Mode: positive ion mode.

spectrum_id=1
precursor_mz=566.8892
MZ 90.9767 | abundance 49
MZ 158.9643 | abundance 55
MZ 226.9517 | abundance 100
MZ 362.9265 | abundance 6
Likely inorganic or metal-containing ion. (p = 0.80). Observed at 784 s.

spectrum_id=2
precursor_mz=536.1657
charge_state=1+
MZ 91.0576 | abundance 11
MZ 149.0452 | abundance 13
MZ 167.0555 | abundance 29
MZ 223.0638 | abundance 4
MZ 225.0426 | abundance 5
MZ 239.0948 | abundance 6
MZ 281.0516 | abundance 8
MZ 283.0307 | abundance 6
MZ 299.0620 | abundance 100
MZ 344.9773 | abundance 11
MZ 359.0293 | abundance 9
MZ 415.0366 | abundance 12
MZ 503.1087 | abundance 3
Likely siloxane background ion. (p = 0.95). Observed at 743 s.

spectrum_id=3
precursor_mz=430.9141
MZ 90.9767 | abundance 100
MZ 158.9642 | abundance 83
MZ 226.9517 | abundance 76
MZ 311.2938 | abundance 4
Likely salt cluster ion: C6H6O12Na7+. (p = 0.84). Observed at 751 s.

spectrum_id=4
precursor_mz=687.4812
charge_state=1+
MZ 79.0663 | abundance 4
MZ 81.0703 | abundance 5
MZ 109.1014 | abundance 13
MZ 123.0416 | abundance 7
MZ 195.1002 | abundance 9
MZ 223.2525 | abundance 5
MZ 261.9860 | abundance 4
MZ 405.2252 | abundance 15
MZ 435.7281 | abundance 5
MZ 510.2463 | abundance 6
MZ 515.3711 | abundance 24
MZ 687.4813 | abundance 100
Tentative composition C39H68NaO8+. (p = 0.68). Observed at 758 s.
Fragment ions: 687.4813 = C39H68NaO8+ (precursor); 515.3711 = C30H52NaO5+; 405.2252 = C21H34NaO6+; 195.1002 = C9H16NaO3+; 123.0416 = C5H8NaO2+; 109.1014 = C8H13+; 81.0703 = C6H9+

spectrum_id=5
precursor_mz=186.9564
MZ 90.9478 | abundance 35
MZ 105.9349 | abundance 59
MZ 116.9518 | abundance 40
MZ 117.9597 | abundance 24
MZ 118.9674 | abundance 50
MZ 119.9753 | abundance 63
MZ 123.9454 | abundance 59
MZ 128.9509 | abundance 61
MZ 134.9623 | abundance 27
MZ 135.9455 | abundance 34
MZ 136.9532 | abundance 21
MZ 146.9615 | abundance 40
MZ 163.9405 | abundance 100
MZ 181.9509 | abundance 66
Likely inorganic or metal-containing ion. (p = 0.80). Observed at 803 s.

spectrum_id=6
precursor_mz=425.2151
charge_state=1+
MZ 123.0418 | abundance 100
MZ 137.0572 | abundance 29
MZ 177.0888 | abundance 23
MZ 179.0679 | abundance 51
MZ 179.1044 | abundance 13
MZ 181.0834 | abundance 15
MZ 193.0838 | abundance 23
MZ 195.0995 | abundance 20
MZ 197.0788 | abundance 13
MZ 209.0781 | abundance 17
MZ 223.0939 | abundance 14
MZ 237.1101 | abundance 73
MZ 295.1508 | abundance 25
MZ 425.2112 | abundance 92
C20H34NaO8+; most likely C20H34O8 as [M+Na]+. No structure assigned. (p = 0.89). Observed at 764 s.
Fragment ions: 425.2112 = C20H34NaO8+ (precursor); 295.1508 = C14H24NaO5+; 237.1101 = C11H18NaO4+; 223.0939 = C10H16NaO4+; 209.0781 = C9H14NaO4+; 197.0788 = C8H14NaO4+; 195.0995 = C9H16NaO3+; 193.0838 = C9H14NaO3+; 181.0834 = C8H14NaO3+; 179.1044 = C9H16NaO2+; 179.0679 = C8H12NaO3+; 177.0888 = C9H14NaO2+; 137.0572 = C6H10NaO2+; 123.0418 = C5H8NaO2+

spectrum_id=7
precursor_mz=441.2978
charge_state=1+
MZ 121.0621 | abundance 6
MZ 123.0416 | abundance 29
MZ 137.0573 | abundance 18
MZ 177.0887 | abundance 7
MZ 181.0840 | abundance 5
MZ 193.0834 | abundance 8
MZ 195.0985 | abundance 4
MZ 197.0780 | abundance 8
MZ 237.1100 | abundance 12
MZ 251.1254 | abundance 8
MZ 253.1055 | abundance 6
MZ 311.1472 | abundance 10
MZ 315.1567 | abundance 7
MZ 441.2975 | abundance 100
[M+Na]+ of C26H42O4; a weak lead is CCCCC(C)CCCOC(=O)c1ccccc1C(=O)OCCCCCCC(C)C or something close to it. Another ion of the same compound would help confirm this. (p = 0.51). Observed at 735 s.
Fragment ions: 441.2975 = C26H42NaO4+ (precursor); 315.1567 = C17H24NaO4+; 251.1254 = C12H20NaO4+; 237.1100 = C11H18NaO4+; 197.0780 = C8H14NaO4+; 195.0985 = C9H16NaO3+; 193.0834 = C9H14NaO3+; 181.0840 = C8H14NaO3+; 177.0887 = C9H14NaO2+; 137.0573 = C6H10NaO2+; 123.0416 = C5H8NaO2+; 121.0621 = C6H10NaO+

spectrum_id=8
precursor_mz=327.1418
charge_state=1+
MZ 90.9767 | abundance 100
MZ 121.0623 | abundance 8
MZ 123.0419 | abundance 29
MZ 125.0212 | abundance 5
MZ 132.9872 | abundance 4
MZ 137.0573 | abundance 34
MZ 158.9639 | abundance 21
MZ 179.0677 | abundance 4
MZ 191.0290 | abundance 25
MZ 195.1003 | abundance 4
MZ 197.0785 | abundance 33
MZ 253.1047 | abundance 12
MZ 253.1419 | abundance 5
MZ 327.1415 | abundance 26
C14H24NaO7+; most likely C14H24O7 as [M+Na]+. No structure assigned. Observed at 775 s.

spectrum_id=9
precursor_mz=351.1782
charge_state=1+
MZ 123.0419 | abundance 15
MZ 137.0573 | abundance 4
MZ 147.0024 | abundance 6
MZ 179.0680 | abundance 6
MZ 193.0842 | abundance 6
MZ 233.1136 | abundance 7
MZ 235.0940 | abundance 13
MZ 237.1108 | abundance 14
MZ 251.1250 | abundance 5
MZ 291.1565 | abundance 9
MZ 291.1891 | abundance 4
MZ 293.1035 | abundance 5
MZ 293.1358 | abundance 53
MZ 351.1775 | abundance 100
C17H28NaO6+; most likely C17H28O6 as [M+Na]+. No structure assigned. (p = 0.84). Observed at 748 s.
Fragment ions: 351.1775 = C17H28NaO6+ (precursor); 293.1358 = C14H22NaO5+; 291.1565 = C15H24NaO4+; 251.1250 = C12H20NaO4+; 237.1108 = C11H18NaO4+; 235.0940 = C11H16NaO4+; 193.0842 = C9H14NaO3+; 179.0680 = C8H12NaO3+; 137.0573 = C6H10NaO2+; 123.0419 = C5H8NaO2+

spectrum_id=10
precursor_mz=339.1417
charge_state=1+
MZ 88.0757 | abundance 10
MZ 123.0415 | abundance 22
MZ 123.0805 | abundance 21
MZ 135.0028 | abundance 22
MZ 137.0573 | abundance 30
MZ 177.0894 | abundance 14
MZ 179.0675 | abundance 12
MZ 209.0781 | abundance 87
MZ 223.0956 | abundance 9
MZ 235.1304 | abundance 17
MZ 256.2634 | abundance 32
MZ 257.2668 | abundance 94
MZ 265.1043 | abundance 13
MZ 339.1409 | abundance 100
C15H24NaO7+; most likely C15H24O7 as [M+Na]+. No structure assigned. (p = 0.78). Observed at 730 s.
Fragment ions: 339.1409 = C15H24NaO7+ (precursor); 265.1043 = C12H18NaO5+; 235.1304 = C12H20NaO3+; 223.0956 = C12H15O4+; 209.0781 = C9H14NaO4+; 179.0675 = C8H12NaO3+; 177.0894 = C9H14NaO2+; 137.0573 = C6H10NaO2+; 123.0805 = C8H11O+; 123.0415 = C5H8NaO2+

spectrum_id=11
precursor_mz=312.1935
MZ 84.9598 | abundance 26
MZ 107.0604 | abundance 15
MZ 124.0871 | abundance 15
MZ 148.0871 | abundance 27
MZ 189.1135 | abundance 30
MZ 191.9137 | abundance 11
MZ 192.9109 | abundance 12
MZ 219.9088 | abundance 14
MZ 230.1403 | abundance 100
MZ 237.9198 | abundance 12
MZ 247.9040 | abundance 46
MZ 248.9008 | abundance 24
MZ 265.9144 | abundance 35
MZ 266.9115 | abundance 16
Formula: undetermined. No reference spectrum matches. Observed at 787 s.

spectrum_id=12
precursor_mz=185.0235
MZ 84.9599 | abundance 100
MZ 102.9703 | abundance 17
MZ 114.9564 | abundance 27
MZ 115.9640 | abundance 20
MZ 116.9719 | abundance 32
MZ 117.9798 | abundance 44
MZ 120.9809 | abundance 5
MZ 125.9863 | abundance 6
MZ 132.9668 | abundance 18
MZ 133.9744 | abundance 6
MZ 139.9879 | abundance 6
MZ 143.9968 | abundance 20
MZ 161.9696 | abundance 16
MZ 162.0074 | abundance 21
Likely inorganic or metal-containing ion. (p = 0.80). Observed at 796 s.

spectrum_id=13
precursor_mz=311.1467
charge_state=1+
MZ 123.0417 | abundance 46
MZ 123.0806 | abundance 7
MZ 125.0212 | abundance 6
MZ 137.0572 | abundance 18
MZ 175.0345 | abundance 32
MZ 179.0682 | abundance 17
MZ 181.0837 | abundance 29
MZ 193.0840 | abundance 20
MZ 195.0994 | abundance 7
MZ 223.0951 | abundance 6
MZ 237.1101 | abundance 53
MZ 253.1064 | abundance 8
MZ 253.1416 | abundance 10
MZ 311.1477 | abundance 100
C14H24NaO6+; most likely C14H24O6 as [M+Na]+. No structure assigned. (p = 0.86). Observed at 780 s.
Fragment ions: 311.1477 = C14H24NaO6+ (precursor); 253.1416 = C12H22NaO4+; 237.1101 = C11H18NaO4+; 223.0951 = C10H16NaO4+; 195.0994 = C9H16NaO3+; 193.0840 = C9H14NaO3+; 181.0837 = C8H14NaO3+; 179.0682 = C8H12NaO3+; 137.0572 = C6H10NaO2+; 125.0212 = C4H6NaO3+; 123.0806 = C8H11O+; 123.0417 = C5H8NaO2+

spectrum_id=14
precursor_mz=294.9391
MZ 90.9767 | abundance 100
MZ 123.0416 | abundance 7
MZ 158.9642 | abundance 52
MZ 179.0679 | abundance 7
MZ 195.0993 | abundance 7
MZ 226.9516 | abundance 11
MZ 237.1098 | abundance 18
Likely inorganic or metal-containing ion. (p = 0.80). Observed at 736 s.

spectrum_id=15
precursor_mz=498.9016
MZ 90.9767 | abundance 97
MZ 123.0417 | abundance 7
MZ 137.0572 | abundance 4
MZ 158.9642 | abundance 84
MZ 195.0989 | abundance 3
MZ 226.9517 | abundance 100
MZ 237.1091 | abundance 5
Likely salt cluster ion: C7H7O14Na8+. (p = 0.64). Observed at 775 s.

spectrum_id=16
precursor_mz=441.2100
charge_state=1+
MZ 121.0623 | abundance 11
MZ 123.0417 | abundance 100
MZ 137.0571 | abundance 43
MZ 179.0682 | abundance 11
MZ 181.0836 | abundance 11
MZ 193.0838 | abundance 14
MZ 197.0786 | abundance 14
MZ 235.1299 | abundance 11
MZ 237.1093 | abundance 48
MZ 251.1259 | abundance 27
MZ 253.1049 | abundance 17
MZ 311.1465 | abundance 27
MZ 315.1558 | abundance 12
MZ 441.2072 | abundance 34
Tentative composition C20H34NaO9+. (p = 0.65). Observed at 744 s.
Fragment ions: 441.2072 = C20H34NaO9+ (precursor); 311.1465 = C14H24NaO6+; 253.1049 = C11H18NaO5+; 251.1259 = C12H20NaO4+; 237.1093 = C11H18NaO4+; 235.1299 = C12H20NaO3+; 197.0786 = C8H14NaO4+; 193.0838 = C9H14NaO3+; 181.0836 = C8H14NaO3+; 179.0682 = C8H12NaO3+; 137.0571 = C6H10NaO2+; 123.0417 = C5H8NaO2+; 121.0623 = C6H10NaO+

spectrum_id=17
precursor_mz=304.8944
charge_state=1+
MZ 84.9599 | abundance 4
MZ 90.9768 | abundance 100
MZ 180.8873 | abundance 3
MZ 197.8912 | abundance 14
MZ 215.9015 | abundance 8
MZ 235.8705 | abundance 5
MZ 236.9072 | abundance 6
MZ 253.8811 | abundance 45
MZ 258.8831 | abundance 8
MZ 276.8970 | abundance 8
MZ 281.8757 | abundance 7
Likely inorganic or metal-containing ion. (p = 0.80). Observed at 801 s.

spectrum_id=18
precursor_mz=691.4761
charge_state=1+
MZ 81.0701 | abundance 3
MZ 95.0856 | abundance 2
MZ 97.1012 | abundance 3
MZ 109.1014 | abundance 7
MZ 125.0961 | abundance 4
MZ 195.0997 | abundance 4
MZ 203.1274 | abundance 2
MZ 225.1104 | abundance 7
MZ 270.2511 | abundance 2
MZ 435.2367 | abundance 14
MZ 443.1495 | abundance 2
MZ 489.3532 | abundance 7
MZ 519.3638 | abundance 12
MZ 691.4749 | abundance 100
Formula: undetermined. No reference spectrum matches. Observed at 773 s.

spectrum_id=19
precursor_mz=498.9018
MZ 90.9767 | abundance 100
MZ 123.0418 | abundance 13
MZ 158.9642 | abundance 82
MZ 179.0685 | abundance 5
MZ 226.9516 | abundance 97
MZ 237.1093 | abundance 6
Likely salt cluster ion: C7H7O14Na8+. (p = 0.64). Observed at 740 s.

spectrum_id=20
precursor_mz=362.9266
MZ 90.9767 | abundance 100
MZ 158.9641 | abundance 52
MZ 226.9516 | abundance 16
Likely salt cluster ion: C5H5O10Na6+. (p = 0.94). Observed at 733 s.

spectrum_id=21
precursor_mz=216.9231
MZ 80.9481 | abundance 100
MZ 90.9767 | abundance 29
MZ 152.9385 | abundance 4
Likely salt cluster ion: C2H2O4ClNa4+. (p = 0.97). Observed at 786 s.

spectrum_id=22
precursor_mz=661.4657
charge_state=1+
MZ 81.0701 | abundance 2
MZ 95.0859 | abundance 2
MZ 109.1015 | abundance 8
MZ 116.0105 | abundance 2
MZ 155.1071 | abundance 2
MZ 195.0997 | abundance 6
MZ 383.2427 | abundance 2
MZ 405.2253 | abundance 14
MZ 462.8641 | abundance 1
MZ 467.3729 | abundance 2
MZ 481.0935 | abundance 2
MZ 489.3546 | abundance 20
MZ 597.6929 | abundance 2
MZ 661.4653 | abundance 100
Tentative composition C37H66NaO8+. Observed at 753 s.
Fragment ions: 661.4653 = C37H66NaO8+ (precursor); 489.3546 = C28H50NaO5+; 467.3729 = C28H51O5+; 405.2253 = C21H34NaO6+; 383.2427 = C21H35O6+; 195.0997 = C9H16NaO3+; 155.1071 = C9H15O2+; 109.1015 = C8H13+; 95.0859 = C7H11+; 81.0701 = C6H9+

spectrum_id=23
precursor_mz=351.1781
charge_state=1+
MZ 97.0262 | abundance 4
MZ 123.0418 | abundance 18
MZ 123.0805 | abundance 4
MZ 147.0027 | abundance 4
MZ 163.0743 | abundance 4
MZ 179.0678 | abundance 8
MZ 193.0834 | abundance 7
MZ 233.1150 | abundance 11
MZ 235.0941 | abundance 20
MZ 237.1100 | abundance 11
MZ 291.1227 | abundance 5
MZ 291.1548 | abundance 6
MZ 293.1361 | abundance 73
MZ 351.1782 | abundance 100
C17H28NaO6+; most likely C17H28O6 as [M+Na]+. No structure assigned. (p = 0.85). Observed at 777 s.
Fragment ions: 351.1782 = C17H28NaO6+ (precursor); 293.1361 = C14H22NaO5+; 237.1100 = C11H18NaO4+; 235.0941 = C11H16NaO4+; 233.1150 = C12H18NaO3+; 193.0834 = C9H14NaO3+; 179.0678 = C8H12NaO3+; 123.0805 = C8H11O+; 123.0418 = C5H8NaO2+; 97.0262 = C3H6NaO2+

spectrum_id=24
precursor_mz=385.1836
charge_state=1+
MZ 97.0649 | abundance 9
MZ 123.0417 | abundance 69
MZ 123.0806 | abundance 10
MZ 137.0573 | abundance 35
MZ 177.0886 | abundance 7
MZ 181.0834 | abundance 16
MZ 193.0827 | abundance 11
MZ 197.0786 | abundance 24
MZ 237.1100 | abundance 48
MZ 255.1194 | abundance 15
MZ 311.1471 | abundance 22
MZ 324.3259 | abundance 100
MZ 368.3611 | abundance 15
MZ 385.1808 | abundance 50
Formula: undetermined. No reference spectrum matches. Observed at 738 s.

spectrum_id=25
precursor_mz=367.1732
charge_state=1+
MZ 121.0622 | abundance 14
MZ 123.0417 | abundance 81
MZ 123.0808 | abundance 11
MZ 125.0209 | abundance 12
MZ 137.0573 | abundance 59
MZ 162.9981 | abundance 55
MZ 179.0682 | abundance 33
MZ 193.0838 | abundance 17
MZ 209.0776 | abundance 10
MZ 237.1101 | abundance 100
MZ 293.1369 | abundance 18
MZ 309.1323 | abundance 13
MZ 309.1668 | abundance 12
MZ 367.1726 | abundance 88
C17H28NaO7+; most likely C17H28O7 as [M+Na]+. No structure assigned. (p = 0.83). Observed at 743 s.
Fragment ions: 367.1726 = C17H28NaO7+ (precursor); 309.1668 = C15H26NaO5+; 293.1369 = C14H22NaO5+; 237.1101 = C11H18NaO4+; 209.0776 = C9H14NaO4+; 193.0838 = C9H14NaO3+; 179.0682 = C8H12NaO3+; 137.0573 = C6H10NaO2+; 125.0209 = C4H6NaO3+; 123.0808 = C8H11O+; 123.0417 = C5H8NaO2+; 121.0622 = C6H10NaO+

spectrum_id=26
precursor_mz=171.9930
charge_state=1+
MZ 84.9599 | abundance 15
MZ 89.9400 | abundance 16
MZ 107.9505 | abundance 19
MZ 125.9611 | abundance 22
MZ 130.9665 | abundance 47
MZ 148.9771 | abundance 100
Likely inorganic or metal-containing ion. (p = 0.80). Observed at 861 s.

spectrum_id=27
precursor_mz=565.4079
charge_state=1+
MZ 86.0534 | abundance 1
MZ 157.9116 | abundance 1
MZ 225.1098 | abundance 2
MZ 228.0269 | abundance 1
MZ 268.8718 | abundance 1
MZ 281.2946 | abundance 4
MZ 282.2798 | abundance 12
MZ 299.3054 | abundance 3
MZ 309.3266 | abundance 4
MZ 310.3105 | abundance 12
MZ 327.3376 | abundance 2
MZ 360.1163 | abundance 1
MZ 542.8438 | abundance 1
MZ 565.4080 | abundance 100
Ion formula C31H58NaO7+; adduct and structure open. Another ion of the same compound would help confirm this. Observed at 755 s.

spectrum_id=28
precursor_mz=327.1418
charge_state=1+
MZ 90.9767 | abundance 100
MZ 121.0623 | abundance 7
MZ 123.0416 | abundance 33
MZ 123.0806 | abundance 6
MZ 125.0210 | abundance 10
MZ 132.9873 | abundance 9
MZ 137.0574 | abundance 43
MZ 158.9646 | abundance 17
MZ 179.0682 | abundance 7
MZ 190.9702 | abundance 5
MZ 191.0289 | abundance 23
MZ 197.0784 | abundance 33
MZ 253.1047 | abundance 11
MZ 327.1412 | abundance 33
C14H24NaO7+; most likely C14H24O7 as [M+Na]+. No structure assigned. Observed at 749 s.

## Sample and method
Acquired on: Q Exactive
Study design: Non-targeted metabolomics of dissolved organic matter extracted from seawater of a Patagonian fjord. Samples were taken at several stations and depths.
Sample metadata: run type: blank
Study: DOM - Patagonia Fjord
Keywords: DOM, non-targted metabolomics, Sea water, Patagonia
